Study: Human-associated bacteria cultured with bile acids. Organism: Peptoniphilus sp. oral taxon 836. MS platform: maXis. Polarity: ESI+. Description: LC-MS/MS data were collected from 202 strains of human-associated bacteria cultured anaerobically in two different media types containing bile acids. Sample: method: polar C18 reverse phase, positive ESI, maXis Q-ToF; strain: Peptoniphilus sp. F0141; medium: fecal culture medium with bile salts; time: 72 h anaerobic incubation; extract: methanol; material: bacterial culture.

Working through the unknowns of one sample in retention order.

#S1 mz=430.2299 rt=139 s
pic 84.081 / 43 (C5H10N+)
pic 86.060 / 91 (C4H8NO+)
pic 86.096 / 68 (C5H12N+)
pic 110.071 / 37 (C5H8N3+)
pic 127.087 / 34 (C6H11N2O+)
pic 143.081 / 48 (C6H11N2O2+)
pic 143.119 / 39 (C7H15N2O+)
pic 155.082 / 43 (C7H11N2O2+)
pic 171.077 / 100 (C7H11N2O3+)
pic 260.125 / 97 (C10H18N3O5+)
Result: Ion formula probably C18H32N5O7+.

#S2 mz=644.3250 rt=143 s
pic 86.060 / 47 (C4H8NO+)
pic 159.079 / 35 (C9H9N3+•)
pic 171.077 / 90
pic 187.070 / 47 (C5H9N5O3+•)
pic 189.087 / 100 (C7H13N2O4+)
pic 255.134 / 40
pic 286.140 / 35
pic 343.161 / 52
pic 428.250 / 43
pic 456.246 / 88
Result: C27H46N7O11+; most likely C27H45N7O11 as [M+H]+. No structure assigned.

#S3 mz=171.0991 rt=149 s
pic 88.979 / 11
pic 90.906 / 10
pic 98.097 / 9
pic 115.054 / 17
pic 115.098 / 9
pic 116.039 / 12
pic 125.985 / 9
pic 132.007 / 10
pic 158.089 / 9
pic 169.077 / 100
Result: By mass alone: 115.098 C4H11N4+.

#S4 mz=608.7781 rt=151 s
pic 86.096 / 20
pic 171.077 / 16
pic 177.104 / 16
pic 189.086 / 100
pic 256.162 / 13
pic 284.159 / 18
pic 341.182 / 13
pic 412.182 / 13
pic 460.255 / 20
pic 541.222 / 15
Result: By mass alone: 86.096 C5H12N+. Possible markers: 86.096 (leucine or isoleucine immonium).

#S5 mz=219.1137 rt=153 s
pic 103.056 / 7
pic 113.036 / 11
pic 119.059 / 5
pic 120.081 / 100 (C8H10N+ (loss of C4H5NO2))
pic 121.083 / 8
pic 128.058 / 7
pic 129.069 / 10 (C10H9+ (loss of C2H6N2O2))
pic 146.096 / 11 (C10H12N+ (loss of C2H3NO2))
pic 147.104 / 5
pic 217.135 / 5
Result: C12H15N2O2+; most likely C12H14N2O2 as [M+H]+. No structure assigned. This scan alone may not settle the call.
Chance of each structure for C12H14N2O2 [M+H]+: Cyclo(L-Phe-Ala), CC1NC(=O)C(Cc2ccccc2)NC1=O: 0.23; none of these: 0.77

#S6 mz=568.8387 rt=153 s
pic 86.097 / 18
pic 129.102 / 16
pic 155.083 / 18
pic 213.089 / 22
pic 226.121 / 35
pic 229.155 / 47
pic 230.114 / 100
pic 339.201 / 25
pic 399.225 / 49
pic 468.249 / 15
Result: By mass alone: 86.097 C5H12N+. Possible markers: 86.097 (leucine or isoleucine immonium).

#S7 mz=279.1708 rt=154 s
pic 86.096 / 49 (C5H12N+)
pic 91.054 / 7 (C7H7+)
pic 103.054 / 10 (C8H7+)
pic 107.050 / 13 (C7H7O+)
pic 119.050 / 12 (C8H7O+)
pic 120.081 / 100 (C8H10N+)
pic 121.086 / 10
pic 132.101 / 10
pic 136.076 / 25 (C8H10NO+)
pic 166.083 / 7
Result: [M+H]+ of C15H22N2O3; probably H-Ile-Phe, CCC(C)C(N)C(=O)NC(Cc1ccccc1)C(=O)O or a near isomer. Likely class: Carboxylic acids and derivatives.
Chance of each structure for C15H22N2O3 [M+H]+: H-Leu-Phe-OH, CC(C)CC(N)C(=O)NC(Cc1ccccc1)C(=O)O: 0.30; H-Ile-Phe, CCC(C)C(N)C(=O)NC(Cc1ccccc1)C(=O)O: 0.12; none of these: 0.58

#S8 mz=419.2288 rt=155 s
pic 84.046 / 32
pic 84.080 / 27 (C5H10N+)
pic 86.098 / 35
pic 127.085 / 100
pic 155.081 / 68 (C7H11N2O2+)
pic 187.083 / 18 (C6H11N4O3+)
pic 187.144 / 19 (C9H19N2O2+)
pic 263.139 / 92 (C14H19N2O3+)
pic 306.111 / 18
pic 320.161 / 19 (C16H22N3O4+ (loss of C5H9NO))
Result: C21H31N4O5+; most likely C21H30N4O5 as [M+H]+. No structure assigned. This scan alone may not settle the call.
Chance of each structure for C21H30N4O5 [M+H]+: CC(C)C(N)C(=O)NCC(=O)N1CCCC1C(=O)NC(Cc1ccccc1)C(=O)O (in silico): 0.16; none of these: 0.84

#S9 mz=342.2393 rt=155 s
pic 84.082 / 15
pic 86.096 / 100 (C5H12N+)
pic 137.058 / 17 (C6H7N3O+•)
pic 169.110 / 13
pic 183.150 / 47 (C10H19N2O+)
pic 185.162 / 10
pic 214.131 / 13
pic 229.154 / 66 (C11H21N2O3+)
pic 245.185 / 17 (C12H25N2O3+ (loss of C5H7NO))
pic 291.100 / 12
Result: C17H32N3O4+; most likely C17H31N3O4 as [M+H]+. No structure assigned.
Chance of each structure for C17H31N3O4 [M+H]+: diprotin A, CCC(C)C(N)C(=O)N1CCCC1C(=O)NC(C(=O)O)C(C)CC: 0.10; Leu-Pro-Ile, CCC(C)C(NC(=O)C1CCCN1C(=O)C(N)CC(C)C)C(=O)O: 0.07; Ile-Pro-Leu, CCC(C)C(N)C(=O)N1CCCC1C(=O)NC(CC(C)C)C(=O)O: 0.04; Leu-Pro-Leu, CC(C)CC(N)C(=O)N1CCCC1C(=O)NC(CC(C)C)C(=O)O: 0.04; none of these: 0.75

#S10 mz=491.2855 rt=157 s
pic 86.096 / 44 (C5H12N+)
pic 120.083 / 59
pic 136.076 / 96 (C8H10NO+)
pic 155.082 / 44 (C7H11N2O2+)
pic 173.092 / 23 (C7H13N2O3+)
pic 182.078 / 31 (C4H12N3O5+)
pic 229.155 / 100 (C11H21N2O3+)
pic 242.146 / 24
pic 263.142 / 24 (C19H19O+)
pic 269.105 / 23 (C16H15NO3+•)
Result: C25H39N4O6+; most likely C25H38N4O6 as [M+H]+. No structure assigned. This scan alone may not settle the call.
Chance of each structure for C25H38N4O6 [M+H]+: tyrosyl-l-valyl-l-prolyl-l-leucine, CC(C)CC(NC(=O)C1CCCN1C(=O)C(NC(=O)C(N)Cc1ccc(O)cc1)C(C)C)C(=O)O: 0.18; CCC(C)C(NC(=O)C1CCCN1C(=O)C(NC(=O)C(N)Cc1ccc(O)cc1)C(C)C)C(=O)O (in silico): 0.03; none of these: 0.79

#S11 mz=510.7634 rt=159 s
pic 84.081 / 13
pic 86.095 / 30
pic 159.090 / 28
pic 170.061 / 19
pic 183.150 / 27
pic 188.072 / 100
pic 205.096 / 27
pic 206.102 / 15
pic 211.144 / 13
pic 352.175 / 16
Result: By mass alone: 84.081 C5H10N+.

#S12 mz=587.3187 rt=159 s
pic 130.067 / 11
pic 136.078 / 15
pic 159.094 / 14
pic 185.091 / 53 (C8H13N2O3+)
pic 197.128 / 13 (C10H17N2O2+)
pic 227.100 / 11
pic 258.157 / 15 (C10H20N5O3+)
pic 286.156 / 11
pic 302.170 / 100
pic 303.171 / 20
Result: C29H43N6O7+; most likely C29H42N6O7 as [M+H]+. No structure assigned. This scan alone may not settle the call.

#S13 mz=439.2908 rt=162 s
pic 84.080 / 21 (C5H10N+)
pic 86.096 / 56 (C5H12N+)
pic 98.062 / 12
pic 110.072 / 16 (C5H8N3+)
pic 116.070 / 31 (C5H10NO2+)
pic 120.082 / 16
pic 129.102 / 22 (C6H13N2O+)
pic 183.150 / 100 (C10H19N2O+)
pic 211.147 / 46 (C16H19+)
pic 229.152 / 25
Result: Ion formula probably C22H39N4O5+.

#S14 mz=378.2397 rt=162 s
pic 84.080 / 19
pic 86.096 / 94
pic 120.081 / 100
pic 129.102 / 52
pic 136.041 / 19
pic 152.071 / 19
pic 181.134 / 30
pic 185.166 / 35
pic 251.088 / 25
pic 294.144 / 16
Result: Ion formula probably C20H32N3O4+.

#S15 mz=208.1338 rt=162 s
pic 79.055 / 5 (C6H7+)
pic 86.097 / 16 (C5H12N+)
pic 98.061 / 18
pic 103.054 / 13 (C8H7+)
pic 114.092 / 24 (C6H12NO+ (loss of C6H6O))
pic 120.081 / 100 (C8H10N+ (loss of C4H8O2))
pic 131.047 / 5
pic 138.126 / 11
pic 154.073 / 6
pic 183.148 / 10
Result: Composition C12H18NO2+; not identified further. This scan alone may not settle the call.

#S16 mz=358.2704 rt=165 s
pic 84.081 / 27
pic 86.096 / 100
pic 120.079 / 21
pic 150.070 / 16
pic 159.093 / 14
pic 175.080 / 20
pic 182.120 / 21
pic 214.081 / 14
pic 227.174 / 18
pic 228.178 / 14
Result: Composition C18H36N3O4+; not identified further. This scan alone may not settle the call.

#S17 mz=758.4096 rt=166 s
pic 171.114 / 8
pic 217.133 / 17 (C13H17N2O+)
pic 227.104 / 26
pic 344.182 / 100
pic 345.188 / 21
pic 415.229 / 14
pic 588.304 / 27
pic 589.311 / 10 (C31H45N2O9+)
pic 659.336 / 9 (C32H47N6O9+ (loss of C5H9NO))
pic 758.416 / 11 (precursor)
Result: C37H56N7O10+; most likely C37H55N7O10 as [M+H]+. No structure assigned.
Chance of each structure for C37H55N7O10 [M+H]+: CC(NC(=O)C(N)C(C)C)C(=O)N1CCCC1C(=O)NC(Cc1ccccc1)C(=O)N1CCCC1C(=O)NC(CCC(=O)O)C(=O)NC(C(=O)O)C(C)C (in silico): 0.22; none of these: 0.78

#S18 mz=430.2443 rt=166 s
pic 81.071 / 23 (C6H9+)
pic 86.100 / 19
pic 99.043 / 16 (C5H7O2+)
pic 115.040 / 19 (C5H7O3+)
pic 123.116 / 24 (C9H15+)
pic 159.066 / 20 (C7H11O4+)
pic 211.142 / 9
pic 216.123 / 100 (C10H18NO4+)
pic 227.095 / 8
pic 273.082 / 11
Result: Ion formula probably C21H36NO8+.

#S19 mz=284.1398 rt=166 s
pic 81.059 / 7
pic 95.086 / 10 (C7H11+)
pic 130.065 / 100 (C9H8N+)
pic 131.068 / 12
pic 132.082 / 8
pic 193.099 / 6
pic 197.098 / 7
pic 232.077 / 7
pic 243.148 / 8
pic 261.127 / 8
Result: Tentatively cyclo(L-Trp-L-Pro), O=C1NC(Cc2c[nH]c3ccccc23)C(=O)N2CCCC12 or a related isomer (C16H17N3O2, [M+H]+).
Chance of each structure for C16H17N3O2 [M+H]+: cyclo(L-Trp-L-Pro), O=C1NC(Cc2c[nH]c3ccccc23)C(=O)N2CCCC12: 0.38; none of these: 0.62

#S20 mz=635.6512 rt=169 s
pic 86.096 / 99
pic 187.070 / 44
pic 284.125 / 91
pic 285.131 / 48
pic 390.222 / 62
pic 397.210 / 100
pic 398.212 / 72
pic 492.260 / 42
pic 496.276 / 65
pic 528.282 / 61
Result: By mass alone: 86.096 C5H12N+. Possible markers: 86.096 (leucine or isoleucine immonium).

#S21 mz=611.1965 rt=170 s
pic 85.028 / 11 (C4H5O2+)
pic 129.054 / 6
pic 153.017 / 11 (C7H5O4+)
pic 177.054 / 5 (C10H9O3+)
pic 195.027 / 9
pic 301.072 / 33 (C16H13O6+)
pic 302.070 / 5
pic 303.086 / 100 (C16H15O6+)
pic 304.089 / 16
pic 305.094 / 4
Result: Tentatively Hesperidin, COc1ccc(C2CC(=O)c3c(O)cc(OC4OC(COC5OC(C)C(O)C(O)C5O)C(O)C(O)C4O)cc3O2)cc1O or a related isomer (C28H34O15, [M+H]+).
Chance of each structure for C28H34O15 [M+H]+: Hesperidin, COc1ccc(C2CC(=O)c3c(O)cc(OC4OC(COC5OC(C)C(O)C(O)C5O)C(O)C(O)C4O)cc3O2)cc1O: 0.52; Neohesperidin, COc1ccc(C2CC(=O)c3c(O)cc(OC4OC(CO)C(O)C(O)C4OC4OC(C)C(O)C(O)C4O)cc3O2)cc1O: 0.15; none of these: 0.33

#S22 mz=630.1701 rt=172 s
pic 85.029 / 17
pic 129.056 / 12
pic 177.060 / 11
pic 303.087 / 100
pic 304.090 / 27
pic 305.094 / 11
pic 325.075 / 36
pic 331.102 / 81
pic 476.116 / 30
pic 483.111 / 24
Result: By mass alone: 85.029 C4H5O2+.

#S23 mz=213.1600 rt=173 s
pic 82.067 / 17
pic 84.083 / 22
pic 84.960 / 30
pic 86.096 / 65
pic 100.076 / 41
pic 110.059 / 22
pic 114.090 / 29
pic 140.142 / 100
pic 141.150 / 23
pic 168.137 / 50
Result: Composition C11H21N2O2+; not identified further. Some main peaks are unassigned, so the spectrum may be mixed.

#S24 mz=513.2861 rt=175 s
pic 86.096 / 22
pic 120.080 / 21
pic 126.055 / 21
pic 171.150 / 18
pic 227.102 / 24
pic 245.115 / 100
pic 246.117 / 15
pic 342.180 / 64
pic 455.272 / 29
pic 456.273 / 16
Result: By mass alone: 171.150 C9H19N2O+, 120.080 C8H10N+, 86.096 C5H12N+. Possible markers: 120.080 (phenylalanine immonium), 86.096 (leucine or isoleucine immonium).

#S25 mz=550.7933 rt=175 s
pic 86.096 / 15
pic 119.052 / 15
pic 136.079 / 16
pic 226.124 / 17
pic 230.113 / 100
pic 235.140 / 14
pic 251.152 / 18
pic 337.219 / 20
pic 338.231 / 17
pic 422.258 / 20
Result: By mass alone: 86.096 C5H12N+. Possible markers: 86.096 (leucine or isoleucine immonium).

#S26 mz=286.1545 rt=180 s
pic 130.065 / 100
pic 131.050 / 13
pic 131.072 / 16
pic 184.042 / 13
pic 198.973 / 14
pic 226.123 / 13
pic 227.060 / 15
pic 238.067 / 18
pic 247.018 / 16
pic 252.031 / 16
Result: Composition C16H20N3O2+; not identified further. This scan alone may not settle the call. Some main peaks are unassigned, so the spectrum may be mixed.

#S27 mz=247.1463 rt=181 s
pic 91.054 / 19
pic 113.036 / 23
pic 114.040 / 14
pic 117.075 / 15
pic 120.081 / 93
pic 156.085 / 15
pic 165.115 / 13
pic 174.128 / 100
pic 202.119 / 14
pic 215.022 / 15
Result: By mass alone: 174.128 C12H16N+, 91.054 C7H7+. Possible markers: 91.054 (benzyl or tropylium).

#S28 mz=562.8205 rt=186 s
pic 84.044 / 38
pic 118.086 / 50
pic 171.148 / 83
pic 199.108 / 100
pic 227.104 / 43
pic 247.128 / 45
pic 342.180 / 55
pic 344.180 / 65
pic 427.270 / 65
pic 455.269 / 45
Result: By mass alone: 118.086 C5H12NO2+, 84.044 C4H6NO+. Possible markers: 84.044 (glutamate or glutamine fragment).

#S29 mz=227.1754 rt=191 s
pic 86.097 / 100 (C5H12N+)
pic 97.061 / 8
pic 114.059 / 8
pic 114.089 / 17
pic 119.957 / 9
pic 154.158 / 53 (C10H20N+ (loss of C2H3NO2))
pic 155.162 / 9
pic 170.966 / 10
pic 194.070 / 9
pic 227.175 / 22 (precursor)
Result: C12H23N2O2+; most likely C12H22N2O2 as [M+H]+. No structure assigned.
Chance of each structure for C12H22N2O2 [M+H]+: Cyclo(L-leucyl-leucyl), CC(C)CC1NC(=O)C(CC(C)C)NC1=O: 0.21; Cyclo-(Leu-Ile), CCC(C)C1N=C(O)C(CC(C)C)N=C1O: 0.10; cyclo(L-isoleucyl-isoleucyl), CCC(C)C1NC(=O)C(C(C)CC)NC1=O: 0.03; none of these: 0.66

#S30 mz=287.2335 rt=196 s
pic 84.045 / 12
pic 84.959 / 15
pic 86.096 / 100 (C5H12N+)
pic 110.975 / 7
pic 132.102 / 21 (C6H14NO2+)
pic 134.114 / 9
pic 192.112 / 8
pic 195.026 / 7
pic 202.865 / 7
pic 225.123 / 11
Result: Ion formula probably C15H31N2O3+.
Chance of each structure for C15H30N2O3 [M+H]+: CCC(C)C(NC(=O)NC(C)CCCC(C)C)C(=O)O: 0.37; 4-methyl-2-(octan-2-ylcarbamoylamino)pentanoic acid, CCCCCCC(C)NC(=O)NC(CC(C)C)C(=O)O: 0.04; 3-methyl-2-(octylcarbamoylamino)pentanoic acid, CCCCCCCCNC(=O)NC(C(=O)O)C(C)CC: 0.03; none of these: 0.56

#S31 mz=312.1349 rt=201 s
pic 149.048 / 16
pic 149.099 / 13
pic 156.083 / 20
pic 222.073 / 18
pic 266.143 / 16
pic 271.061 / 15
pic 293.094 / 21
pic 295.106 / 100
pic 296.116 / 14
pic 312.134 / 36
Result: Ion formula probably C17H18N3O3+.

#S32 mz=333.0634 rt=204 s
pic 112.086 / 7
pic 121.032 / 8 (C4H9O2S+)
pic 130.065 / 43 (C9H8N+)
pic 131.059 / 8
pic 149.131 / 7
pic 177.054 / 7
pic 219.117 / 6
pic 223.071 / 9 (C10H11N2O4+)
pic 292.899 / 8
pic 333.062 / 100 (precursor)
Result: Tentatively Sulfadimethoxine, COc1cc(NS(=O)(=O)c2ccc(N)cc2)nc(OC)n1 or a related isomer (C12H14N4O4S, [M+Na]+). This ion alone may not settle the call.

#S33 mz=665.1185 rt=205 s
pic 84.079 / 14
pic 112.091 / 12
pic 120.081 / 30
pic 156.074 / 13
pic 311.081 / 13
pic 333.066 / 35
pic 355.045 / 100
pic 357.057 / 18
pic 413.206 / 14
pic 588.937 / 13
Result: By mass alone: 120.081 C8H10N+. Possible markers: 120.081 (phenylalanine immonium).

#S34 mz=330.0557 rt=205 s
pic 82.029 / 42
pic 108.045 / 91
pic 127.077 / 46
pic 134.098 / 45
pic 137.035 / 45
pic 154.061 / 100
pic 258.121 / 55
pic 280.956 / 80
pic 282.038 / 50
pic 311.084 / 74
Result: By mass alone: 154.061 C6H8N3O2+, 82.029 C4H4NO+.
